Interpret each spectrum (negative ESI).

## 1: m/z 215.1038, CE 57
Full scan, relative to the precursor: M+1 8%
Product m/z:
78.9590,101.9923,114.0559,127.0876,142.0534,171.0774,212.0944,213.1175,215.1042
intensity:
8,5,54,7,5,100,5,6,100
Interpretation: Likely formula C9H16N2O4 ([M-H]-, ion C9H15N2O4-). A better scan would help confirm this. (p = 0.84). Eluted at 8.2 min.
Ranked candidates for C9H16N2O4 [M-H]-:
H-thr-pro-oh, CC(O)C(N)C(=O)N1CCCC1C(=O)O, p=0.41
not listed, p=0.59

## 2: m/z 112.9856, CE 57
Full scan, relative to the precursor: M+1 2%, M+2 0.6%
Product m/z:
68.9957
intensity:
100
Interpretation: Mass differences fit CO2 to 68.9957. [M-H]- of C2HF3O2; best candidate, uncertain: Trifluoroacetic acid, O=C(O)C(F)(F)F. Likely class: Carboxylic acids and derivatives. (p = 0.56). Eluted at 8.2 min.
Ranked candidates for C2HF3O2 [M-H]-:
Trifluoroacetic acid, O=C(O)C(F)(F)F, p=0.56
2,2-difluoro-2-hydroxyacetyl fluoride, O=C(F)C(O)(F)F, p=0.09
3,3,4-trifluorodioxetane, FC1OOC1(F)F, p=0.04
not listed, p=0.31

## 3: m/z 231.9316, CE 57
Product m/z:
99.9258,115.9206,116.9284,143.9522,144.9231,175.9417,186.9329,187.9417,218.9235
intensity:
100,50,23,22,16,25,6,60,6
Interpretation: Likely inorganic or metal-containing ion. (p = 0.80). Eluted at 8.1 min.

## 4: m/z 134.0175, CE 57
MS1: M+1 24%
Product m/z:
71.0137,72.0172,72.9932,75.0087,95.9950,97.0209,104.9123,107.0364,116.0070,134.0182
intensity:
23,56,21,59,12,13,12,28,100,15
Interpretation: Mass differences fit H2O to 116.0070. The ion is C4H5O5-. What was isolated is the M+1 isotope of that ion. Eluted at 8.2 min.

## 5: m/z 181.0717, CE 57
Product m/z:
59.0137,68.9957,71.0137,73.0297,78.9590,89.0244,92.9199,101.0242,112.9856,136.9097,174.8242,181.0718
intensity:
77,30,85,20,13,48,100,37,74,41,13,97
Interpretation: Assigned ions: 101.0242 C4H5O3-, 89.0244 C3H5O3-, 71.0137 C3H3O2-, 59.0137 C2H3O2-. The ion is C6H13O6-. The spectrum may be mixed. Eluted at 8.1 min.

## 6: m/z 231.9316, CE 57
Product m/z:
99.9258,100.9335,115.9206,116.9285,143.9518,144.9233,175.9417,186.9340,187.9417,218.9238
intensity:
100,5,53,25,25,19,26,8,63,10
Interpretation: Likely inorganic or metal-containing ion. (p = 0.80). Eluted at 8.1 min.

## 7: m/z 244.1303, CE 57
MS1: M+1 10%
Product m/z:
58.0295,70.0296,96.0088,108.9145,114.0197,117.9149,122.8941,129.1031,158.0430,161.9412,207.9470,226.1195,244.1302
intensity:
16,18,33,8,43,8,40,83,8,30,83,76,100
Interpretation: Mass differences fit H2O to 226.1195. Fragment formulas: 226.1195 C10H16N3O3-, 129.1031 C6H13N2O-. Likely formula C10H19N3O4 ([M-H]-, ion C10H18N3O4-). Likely class: Carboxylic acids and derivatives. (p = 0.99). Eluted at 8.2 min.
Ranked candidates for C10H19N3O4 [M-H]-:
leucylasparagine, CC(C)CC(N)C(=O)NC(CC(N)=O)C(=O)O, p=0.15
Ile-Asn, CCC(C)C(N)C(=O)NC(CC(N)=O)C(=O)O, p=0.10
not listed, p=0.75

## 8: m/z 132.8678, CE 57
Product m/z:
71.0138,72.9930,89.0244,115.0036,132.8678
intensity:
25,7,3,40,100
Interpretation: Formula: undetermined. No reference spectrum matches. The spectrum may be mixed. Eluted at 8.2 min.

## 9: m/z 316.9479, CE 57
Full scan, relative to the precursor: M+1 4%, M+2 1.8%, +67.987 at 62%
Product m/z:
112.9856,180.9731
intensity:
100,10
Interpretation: Likely inorganic or metal-containing ion. (p = 0.80). Eluted at 8.0 min.

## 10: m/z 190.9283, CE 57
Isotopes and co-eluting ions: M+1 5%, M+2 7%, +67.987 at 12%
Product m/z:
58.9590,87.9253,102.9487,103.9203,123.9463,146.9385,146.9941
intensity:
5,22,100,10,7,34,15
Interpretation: Likely inorganic or metal-containing ion. (p = 0.80). Eluted at 8.1 min.

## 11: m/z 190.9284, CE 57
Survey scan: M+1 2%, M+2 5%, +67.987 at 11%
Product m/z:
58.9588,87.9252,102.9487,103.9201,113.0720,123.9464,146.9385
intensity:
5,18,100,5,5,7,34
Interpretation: Likely inorganic or metal-containing ion. (p = 0.80). Eluted at 8.2 min.

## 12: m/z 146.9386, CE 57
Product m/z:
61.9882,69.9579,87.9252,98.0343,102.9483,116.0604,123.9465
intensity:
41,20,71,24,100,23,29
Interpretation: Likely iron adduct ion: FeC2H3O4-. (p = 0.96). Eluted at 8.1 min.

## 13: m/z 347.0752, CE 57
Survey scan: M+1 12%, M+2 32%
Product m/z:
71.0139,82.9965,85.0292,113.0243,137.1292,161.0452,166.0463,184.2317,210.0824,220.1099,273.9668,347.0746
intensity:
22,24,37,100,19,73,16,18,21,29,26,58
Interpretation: Tentative composition C11H20ClO10-. Another ion of the same compound would help confirm this. (p = 0.64). Eluted at 8.2 min.

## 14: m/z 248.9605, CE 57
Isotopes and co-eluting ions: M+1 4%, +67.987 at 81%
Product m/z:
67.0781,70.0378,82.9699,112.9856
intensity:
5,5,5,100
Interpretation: Likely inorganic or metal-containing ion. (p = 0.65). Eluted at 8.1 min.

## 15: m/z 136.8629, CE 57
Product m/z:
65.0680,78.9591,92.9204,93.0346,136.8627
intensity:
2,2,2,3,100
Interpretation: Likely inorganic or metal-containing ion. A better scan would help confirm this. (p = 0.78). Eluted at 8.2 min.

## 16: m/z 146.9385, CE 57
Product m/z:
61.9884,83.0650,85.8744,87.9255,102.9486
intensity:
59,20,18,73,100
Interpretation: Likely inorganic or metal-containing ion. (p = 0.80). Eluted at 8.2 min.

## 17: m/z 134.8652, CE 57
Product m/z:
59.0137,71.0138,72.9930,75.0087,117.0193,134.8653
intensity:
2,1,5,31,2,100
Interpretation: Formula: undetermined. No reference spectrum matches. The spectrum may be mixed. Eluted at 8.2 min.

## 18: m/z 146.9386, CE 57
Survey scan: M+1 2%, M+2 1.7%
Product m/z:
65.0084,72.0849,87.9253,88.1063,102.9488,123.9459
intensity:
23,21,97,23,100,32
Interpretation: Likely iron adduct ion: FeC2H3O4-. (p = 0.96). Eluted at 8.2 min.

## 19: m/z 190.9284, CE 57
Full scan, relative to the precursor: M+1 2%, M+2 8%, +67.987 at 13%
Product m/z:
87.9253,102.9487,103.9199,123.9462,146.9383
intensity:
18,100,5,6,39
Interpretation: Likely inorganic or metal-containing ion. (p = 0.80). Eluted at 8.0 min.

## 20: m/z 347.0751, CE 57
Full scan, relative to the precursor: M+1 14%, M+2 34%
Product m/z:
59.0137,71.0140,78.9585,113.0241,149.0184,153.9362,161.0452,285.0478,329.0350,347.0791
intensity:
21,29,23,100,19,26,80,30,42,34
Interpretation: Likely formula C11H20O10 ([M+Cl]-, ion C11H20ClO10-). Another ion of the same compound would help confirm this. (p = 0.86). Eluted at 8.2 min.

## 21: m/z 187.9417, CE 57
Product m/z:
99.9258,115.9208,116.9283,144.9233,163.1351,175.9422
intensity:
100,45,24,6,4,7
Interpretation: Likely inorganic or metal-containing ion. (p = 0.80). Eluted at 8.1 min.

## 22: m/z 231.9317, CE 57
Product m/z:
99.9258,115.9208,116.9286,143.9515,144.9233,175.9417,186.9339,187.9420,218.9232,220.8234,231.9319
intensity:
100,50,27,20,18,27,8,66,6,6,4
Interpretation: Likely inorganic or metal-containing ion. (p = 0.80). Eluted at 8.2 min.

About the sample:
Source: Homo sapiens
Acquired on: Thermo Q Exactive HF hybrid Orbitrap
Material: A549 cells
Strain: A549
Time: 4 days
Treatment: mock infection (DMEM only)
Run details: genotype: Human
Dataset: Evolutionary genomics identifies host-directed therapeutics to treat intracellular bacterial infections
